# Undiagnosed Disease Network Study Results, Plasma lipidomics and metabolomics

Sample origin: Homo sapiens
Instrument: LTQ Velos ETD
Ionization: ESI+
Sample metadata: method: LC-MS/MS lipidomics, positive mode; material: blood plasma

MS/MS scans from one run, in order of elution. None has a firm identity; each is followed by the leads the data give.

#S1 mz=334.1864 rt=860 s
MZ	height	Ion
97.065	66	C6H9O+
99.044	51	C5H7O2+
101.060	47	C5H9O2+
107.865	17
113.060	48	C6H9O2+
115.076	57	C6H11O2+
125.059	18	C7H9O2+
131.070	40	C6H11O3+
169.087	50	C9H13O3+
171.084	16
184.187	14
215.128	100	C11H19O4+
238.203	15
241.272	23
244.916	24
292.983	15
Assignment: Tentative composition C15H28NO7+. This spectrum alone may not be enough to confirm it.

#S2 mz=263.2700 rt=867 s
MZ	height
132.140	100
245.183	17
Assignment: Tentative composition C14H35N2O2+. This scan alone may not settle the call. Much of the strong signal is not assigned to this ion.

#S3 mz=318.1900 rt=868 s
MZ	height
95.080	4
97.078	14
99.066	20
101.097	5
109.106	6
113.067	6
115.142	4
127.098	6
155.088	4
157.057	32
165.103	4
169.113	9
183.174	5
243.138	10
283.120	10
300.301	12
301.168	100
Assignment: Tentative composition C15H28NO6+. This scan alone may not settle the call.

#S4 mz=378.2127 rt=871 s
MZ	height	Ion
95.085	28	C7H11+
97.064	70	C6H9O+
99.044	100	C5H7O2+
101.059	49	C5H9O2+
111.080	29	C7H11O+
113.060	36	C6H9O2+
115.075	47	C6H11O2+
123.081	48	C8H11O+
125.058	25
131.071	30	C6H11O3+
141.091	39	C8H13O2+
142.099	54
157.088	33
237.775	25
316.070	25
357.096	26
358.945	25
360.182	36
Assignment: Tentative composition C17H32NO8+. This spectrum alone may not be enough to confirm it.

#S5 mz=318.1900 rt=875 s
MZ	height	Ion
95.066	4
97.050	13
99.042	20
101.127	6
109.122	6
113.022	6
115.058	7
123.034	4
141.112	4
155.069	5
157.010	35
169.089	9
183.099	5
203.142	4	C14H19O+
243.096	7
283.168	11
300.368	15
301.165	100	C15H25O6+
Assignment: Ion C15H28NO6+, likely [M+NH4]+ of C15H24O6; structure open. This scan alone may not settle the call.

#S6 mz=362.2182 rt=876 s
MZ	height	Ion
97.133	13
113.032	12
115.134	6
123.046	8
133.153	9
141.173	5
157.160	13
181.160	5
215.110	6
243.275	5
260.311	5
295.233	4
302.240	9
316.372	7
327.340	8
344.301	37
345.191	100	C17H29O7+
Assignment: Ion C17H32NO7+, likely [M+NH4]+ of C17H28O7; structure open. This scan alone may not settle the call.

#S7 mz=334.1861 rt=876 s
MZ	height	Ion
95.085	15	C7H11+
97.065	54	C6H9O+
99.044	57	C5H7O2+
101.060	35	C5H9O2+
106.938	11
109.065	15	C7H9O+
113.060	36	C6H9O2+
114.021	11
115.076	38	C6H11O2+
123.081	23	C8H11O+
129.832	12
131.070	20	C6H11O3+
155.042	12
157.085	17	C8H13O3+
169.086	38	C9H13O3+
215.128	100	C11H19O4+
241.274	17
316.189	33
Assignment: Tentative composition C15H28NO7+. This spectrum alone may not be enough to confirm it.

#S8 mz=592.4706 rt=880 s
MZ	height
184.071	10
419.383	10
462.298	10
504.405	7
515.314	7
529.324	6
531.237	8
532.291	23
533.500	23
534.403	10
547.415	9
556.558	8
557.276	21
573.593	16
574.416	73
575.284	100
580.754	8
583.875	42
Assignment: Composition C32H67NO6P+; not identified further. This scan alone may not settle the call.

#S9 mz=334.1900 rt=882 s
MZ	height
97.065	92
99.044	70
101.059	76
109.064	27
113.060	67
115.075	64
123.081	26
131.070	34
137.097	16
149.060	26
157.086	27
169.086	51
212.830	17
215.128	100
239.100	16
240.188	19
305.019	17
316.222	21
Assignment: Low-mass fragments fit 157.086 C8H13O3+, 137.097 C9H13O+, 123.081 C8H11O+.

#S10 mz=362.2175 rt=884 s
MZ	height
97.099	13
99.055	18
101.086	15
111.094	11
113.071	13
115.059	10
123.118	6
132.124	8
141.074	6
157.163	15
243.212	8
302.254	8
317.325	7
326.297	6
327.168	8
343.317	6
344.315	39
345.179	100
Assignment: Composition C17H32NO7+; not identified further. This scan alone may not settle the call.

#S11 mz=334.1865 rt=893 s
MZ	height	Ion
97.065	90	C6H9O+
99.044	51	C5H7O2+
101.060	59	C5H9O2+
109.065	34	C7H9O+
113.060	36	C6H9O2+
115.075	52	C6H11O2+
129.122	14
131.069	23
169.087	42	C9H13O3+
175.820	17
191.157	17
215.128	100	C11H19O4+
241.271	39
250.725	17
316.212	16
Assignment: Tentative composition C15H28NO7+. This spectrum alone may not be enough to confirm it.

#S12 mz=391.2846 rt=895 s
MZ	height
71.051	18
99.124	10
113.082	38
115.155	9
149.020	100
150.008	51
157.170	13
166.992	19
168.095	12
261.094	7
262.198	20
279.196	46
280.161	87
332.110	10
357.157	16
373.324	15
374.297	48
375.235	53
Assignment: Tentative composition C24H39O4+. Much of the strong signal is not assigned to this ion.

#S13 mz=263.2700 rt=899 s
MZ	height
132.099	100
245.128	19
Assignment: Tentative composition C14H35N2O2+. This scan alone may not settle the call. Much of the strong signal is not assigned to this ion.

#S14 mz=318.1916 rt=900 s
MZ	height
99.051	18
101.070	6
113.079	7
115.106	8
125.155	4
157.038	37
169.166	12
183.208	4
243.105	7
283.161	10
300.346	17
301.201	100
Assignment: Composition C15H28NO6+; not identified further. This scan alone may not settle the call. Much of the strong signal is not assigned to this ion.

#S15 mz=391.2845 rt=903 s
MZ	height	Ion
97.065	9	C6H9O+
99.044	12	C5H7O2+
101.060	5	C5H9O2+
104.095	4
113.060	6	C6H9O2+
115.075	8	C6H11O2+
125.060	12	C7H9O2+
140.852	4
149.024	100	C8H5O3+
150.027	51
Assignment: Ion C24H39O4+, likely [M+H]+ of C24H38O4; structure open. Class: Benzene and substituted derivatives.
Possible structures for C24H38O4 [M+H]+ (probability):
  Dioctyl Phthalate, CCCCCCCCOC(=O)c1ccccc1C(=O)OCCCCCCCC 6%
  Diisooctyl phthalate, CC(C)CCCCCOC(=O)c1ccccc1C(=O)OCCCCCC(C)C 5%
  Di-n-2-propylpentylphthalate, CCCC(CCC)COC(=O)c1ccccc1C(=O)OCC(CCC)CCC 4%
  other 85%
